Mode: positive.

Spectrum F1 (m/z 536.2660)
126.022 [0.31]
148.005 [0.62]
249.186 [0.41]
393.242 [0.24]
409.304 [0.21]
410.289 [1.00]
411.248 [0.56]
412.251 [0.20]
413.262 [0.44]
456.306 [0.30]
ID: Ion formula probably C26H43NNaO7S+. RT 4.5 min.

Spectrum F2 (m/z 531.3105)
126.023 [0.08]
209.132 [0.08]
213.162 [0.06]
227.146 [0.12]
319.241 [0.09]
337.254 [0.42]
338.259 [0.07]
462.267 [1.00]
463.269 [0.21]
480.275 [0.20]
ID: Ion formula probably C26H47N2O7S+. This ion alone may not settle the call. RT 4.5 min.

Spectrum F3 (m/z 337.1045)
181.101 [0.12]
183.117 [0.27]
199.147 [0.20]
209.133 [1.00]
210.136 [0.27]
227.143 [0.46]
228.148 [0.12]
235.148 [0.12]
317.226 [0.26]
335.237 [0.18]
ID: Not annotated. RT 5.0 min.

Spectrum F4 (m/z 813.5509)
245.154 [0.03]
337.254 [0.05] "C24H33O+"
355.263 [1.00] "C24H35O2+"
356.267 [0.19]
371.259 [0.05] "C24H35O3+"
373.274 [0.62] "C24H37O3+"
374.277 [0.10]
391.285 [0.02]
ID: Ion formula probably C48H77O10+. This ion alone may not settle the call. RT 5.3 min.

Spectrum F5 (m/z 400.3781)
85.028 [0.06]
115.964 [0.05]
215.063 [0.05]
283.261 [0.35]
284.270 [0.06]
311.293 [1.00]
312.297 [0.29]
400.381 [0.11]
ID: Ion formula probably C24H50NO3+. RT 6.8 min.

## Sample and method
Sample origin: Acinonyx jubatus
Instrument: maXis
This injection: time: day 15 of diet change; health: healthy; material: feces
Project: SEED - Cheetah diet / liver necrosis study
Tags: cheetah, liver, diet, food, fecal
